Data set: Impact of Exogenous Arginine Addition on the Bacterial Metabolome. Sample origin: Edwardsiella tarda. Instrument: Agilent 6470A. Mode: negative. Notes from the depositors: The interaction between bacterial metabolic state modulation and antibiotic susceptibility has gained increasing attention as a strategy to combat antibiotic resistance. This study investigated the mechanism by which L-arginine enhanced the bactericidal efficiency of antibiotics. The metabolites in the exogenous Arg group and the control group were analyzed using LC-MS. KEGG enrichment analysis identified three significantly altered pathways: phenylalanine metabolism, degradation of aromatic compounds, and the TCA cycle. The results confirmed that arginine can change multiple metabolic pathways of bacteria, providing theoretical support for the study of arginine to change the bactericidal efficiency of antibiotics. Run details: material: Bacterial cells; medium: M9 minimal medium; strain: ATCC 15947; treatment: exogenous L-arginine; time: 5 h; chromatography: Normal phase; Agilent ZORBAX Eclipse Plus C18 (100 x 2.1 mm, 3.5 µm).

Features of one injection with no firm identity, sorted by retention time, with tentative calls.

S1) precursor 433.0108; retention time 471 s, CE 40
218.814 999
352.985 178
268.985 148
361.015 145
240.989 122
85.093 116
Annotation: Reads as inorganic or metal-containing ion. The spectrum may be mixed.

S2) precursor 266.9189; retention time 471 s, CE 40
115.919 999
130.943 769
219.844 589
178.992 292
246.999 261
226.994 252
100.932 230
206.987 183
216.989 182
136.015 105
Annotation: Reads as metal adduct ion. The spectrum may be mixed.

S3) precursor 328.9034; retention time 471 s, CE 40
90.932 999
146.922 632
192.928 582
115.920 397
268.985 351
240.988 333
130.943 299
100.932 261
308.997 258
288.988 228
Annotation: Reads as inorganic or metal-containing ion. The spectrum may be mixed.

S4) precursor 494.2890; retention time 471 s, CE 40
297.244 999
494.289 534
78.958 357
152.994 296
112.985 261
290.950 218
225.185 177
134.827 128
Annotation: C23H45NO8P-; most likely C23H46NO8P as [M-H]-. No structure assigned. Likely class: Glycerophospholipids. The spectrum may be mixed.
Fragment ions: 494.289: precursor; 297.244: C18H33O3-; 225.185: C14H25O2-; 152.994: C3H6O5P-; 78.958: O3P-

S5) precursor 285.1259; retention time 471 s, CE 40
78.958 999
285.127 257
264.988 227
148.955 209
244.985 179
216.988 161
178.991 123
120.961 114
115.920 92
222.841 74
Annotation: Tentative composition C14H22O4P-. The spectrum may be mixed.

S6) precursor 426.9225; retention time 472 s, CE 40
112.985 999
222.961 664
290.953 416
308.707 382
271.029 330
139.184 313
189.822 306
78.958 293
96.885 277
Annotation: Reads as inorganic or metal-containing ion. The spectrum may be mixed.

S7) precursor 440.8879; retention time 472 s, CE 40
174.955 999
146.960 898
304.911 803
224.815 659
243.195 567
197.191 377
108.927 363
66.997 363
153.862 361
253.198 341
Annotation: Reads as inorganic or metal-containing ion. The spectrum may be mixed.

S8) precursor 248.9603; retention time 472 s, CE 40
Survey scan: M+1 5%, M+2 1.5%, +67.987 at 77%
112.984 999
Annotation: Reads as salt cluster ion (C4O4F6Na-).

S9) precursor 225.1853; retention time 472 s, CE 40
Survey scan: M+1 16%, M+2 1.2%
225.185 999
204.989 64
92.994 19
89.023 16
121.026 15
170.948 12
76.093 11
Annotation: Tentative composition C14H25O2-.

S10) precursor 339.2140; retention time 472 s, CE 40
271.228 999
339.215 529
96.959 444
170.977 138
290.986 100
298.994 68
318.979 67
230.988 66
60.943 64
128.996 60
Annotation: Tentative composition C17H32NaO5-. This ion alone may not settle the call. The spectrum may be mixed.
Fragment ions: 339.215: precursor; 271.228: C16H31O3- (CHNaO2 lost)

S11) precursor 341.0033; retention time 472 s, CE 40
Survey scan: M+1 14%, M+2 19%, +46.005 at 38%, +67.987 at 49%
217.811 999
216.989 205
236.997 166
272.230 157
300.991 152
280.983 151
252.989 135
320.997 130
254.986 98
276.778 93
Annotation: Losses from the precursor: HF to 320.997, C2H4O2 to 280.983.

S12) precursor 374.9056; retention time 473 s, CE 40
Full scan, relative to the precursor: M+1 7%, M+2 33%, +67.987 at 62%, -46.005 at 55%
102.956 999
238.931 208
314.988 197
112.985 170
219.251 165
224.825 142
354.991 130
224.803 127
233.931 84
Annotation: Reads as inorganic or metal-containing ion. A better scan would help confirm this.

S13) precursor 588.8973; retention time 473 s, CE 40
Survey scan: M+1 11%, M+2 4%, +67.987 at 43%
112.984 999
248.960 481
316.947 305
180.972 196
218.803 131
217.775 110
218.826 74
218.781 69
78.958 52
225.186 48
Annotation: Reads as inorganic or metal-containing ion.

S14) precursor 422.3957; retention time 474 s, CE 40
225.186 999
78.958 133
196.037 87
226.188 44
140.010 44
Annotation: Formula candidates: C27H52NO2-, score 0.32. The spectrum may be mixed.

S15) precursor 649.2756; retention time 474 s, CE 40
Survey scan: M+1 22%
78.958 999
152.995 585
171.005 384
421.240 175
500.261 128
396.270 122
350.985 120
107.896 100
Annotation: Formula candidates: C33H46O11P-, score 0.31.

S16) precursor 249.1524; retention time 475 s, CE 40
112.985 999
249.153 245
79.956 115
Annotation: Ion formula C12H25O3S-; adduct and structure open. Some main peaks are unassigned, so the spectrum may be mixed. The spectrum may be mixed.

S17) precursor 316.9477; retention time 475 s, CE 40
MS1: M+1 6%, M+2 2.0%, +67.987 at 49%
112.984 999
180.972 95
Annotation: Reads as salt cluster ion (C5HO6F6Na2-).

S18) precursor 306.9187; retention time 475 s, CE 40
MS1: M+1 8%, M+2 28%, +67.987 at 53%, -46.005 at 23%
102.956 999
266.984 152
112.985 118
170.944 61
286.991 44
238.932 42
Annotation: Reads as inorganic or metal-containing ion.

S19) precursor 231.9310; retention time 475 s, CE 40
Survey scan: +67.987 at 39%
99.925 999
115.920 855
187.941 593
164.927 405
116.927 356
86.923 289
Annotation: Reads as inorganic or metal-containing ion.

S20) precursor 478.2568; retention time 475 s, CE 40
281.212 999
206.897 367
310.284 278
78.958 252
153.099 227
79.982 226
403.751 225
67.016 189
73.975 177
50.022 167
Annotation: Probably PE 17:1, C22H42NO8P, as [M-H]-. A better scan would help confirm this. The spectrum may be mixed.
Fragment ions: 281.212: C17H29O3-; 78.958: O3P-

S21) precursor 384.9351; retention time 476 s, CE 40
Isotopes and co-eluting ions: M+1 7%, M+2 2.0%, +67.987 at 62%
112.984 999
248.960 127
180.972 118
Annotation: Reads as salt cluster ion (C6O6F9Na2-).

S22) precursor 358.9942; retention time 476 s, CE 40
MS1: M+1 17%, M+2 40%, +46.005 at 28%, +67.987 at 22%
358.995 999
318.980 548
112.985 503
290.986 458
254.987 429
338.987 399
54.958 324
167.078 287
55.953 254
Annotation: Reads as inorganic or metal-containing ion.

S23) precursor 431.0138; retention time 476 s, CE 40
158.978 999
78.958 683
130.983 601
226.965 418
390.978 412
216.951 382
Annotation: Reads as inorganic or metal-containing ion. The spectrum may be mixed.

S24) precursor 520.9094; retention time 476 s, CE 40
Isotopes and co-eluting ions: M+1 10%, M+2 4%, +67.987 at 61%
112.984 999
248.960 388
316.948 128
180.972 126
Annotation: Reads as inorganic or metal-containing ion.

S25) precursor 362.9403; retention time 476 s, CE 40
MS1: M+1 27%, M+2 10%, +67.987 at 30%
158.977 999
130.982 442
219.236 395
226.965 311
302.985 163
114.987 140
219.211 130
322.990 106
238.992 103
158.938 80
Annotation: Reads as inorganic or metal-containing ion.

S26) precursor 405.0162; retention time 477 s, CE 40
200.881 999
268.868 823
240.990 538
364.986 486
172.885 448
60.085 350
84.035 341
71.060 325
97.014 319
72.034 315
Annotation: Reads as inorganic or metal-containing ion. A better scan would help confirm this. The spectrum may be mixed.

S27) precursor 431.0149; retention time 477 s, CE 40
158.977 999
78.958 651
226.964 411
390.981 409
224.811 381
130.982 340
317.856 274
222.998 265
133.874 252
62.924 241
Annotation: Reads as inorganic or metal-containing ion. The spectrum may be mixed.

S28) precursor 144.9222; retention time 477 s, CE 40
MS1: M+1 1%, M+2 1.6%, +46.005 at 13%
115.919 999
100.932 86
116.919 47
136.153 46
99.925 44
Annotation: Reads as iron adduct ion (FeC2HO4-). A better scan would help confirm this.

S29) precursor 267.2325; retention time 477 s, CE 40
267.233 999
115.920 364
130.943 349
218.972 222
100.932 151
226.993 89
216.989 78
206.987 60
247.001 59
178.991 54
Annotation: Ion formula C17H31O2-; adduct and structure open. The spectrum may be mixed.

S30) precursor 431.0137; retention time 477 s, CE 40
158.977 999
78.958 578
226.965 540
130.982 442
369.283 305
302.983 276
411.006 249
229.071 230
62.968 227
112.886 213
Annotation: Reads as inorganic or metal-containing ion. The spectrum may be mixed.

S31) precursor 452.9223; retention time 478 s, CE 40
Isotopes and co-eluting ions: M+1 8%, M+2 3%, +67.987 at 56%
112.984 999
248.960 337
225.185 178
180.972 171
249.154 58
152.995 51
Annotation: Reads as salt cluster ion (C7H7O14Na6-).

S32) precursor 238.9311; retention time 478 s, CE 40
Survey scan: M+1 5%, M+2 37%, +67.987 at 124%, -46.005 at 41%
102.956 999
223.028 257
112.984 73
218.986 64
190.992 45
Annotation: Reads as salt cluster ion (C3H3O6ClNa3-).

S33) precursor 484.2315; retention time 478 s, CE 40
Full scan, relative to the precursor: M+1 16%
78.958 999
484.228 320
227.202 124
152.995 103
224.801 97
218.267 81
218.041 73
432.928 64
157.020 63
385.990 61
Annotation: Formula candidates: C20H39NO10P-, score 0.72. Top candidate: [M-H]- of C20H40NO10P. Assuming C20H39NO10P-: peaks explained: 227.202 C14H27O2-, 218.041 C4H13NO7P-, 152.995 C3H6O5P-, 78.958 O3P-.

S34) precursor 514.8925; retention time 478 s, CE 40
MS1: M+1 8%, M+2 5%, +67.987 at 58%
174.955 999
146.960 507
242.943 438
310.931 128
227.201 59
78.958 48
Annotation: Reads as inorganic or metal-containing ion. A better scan would help confirm this.
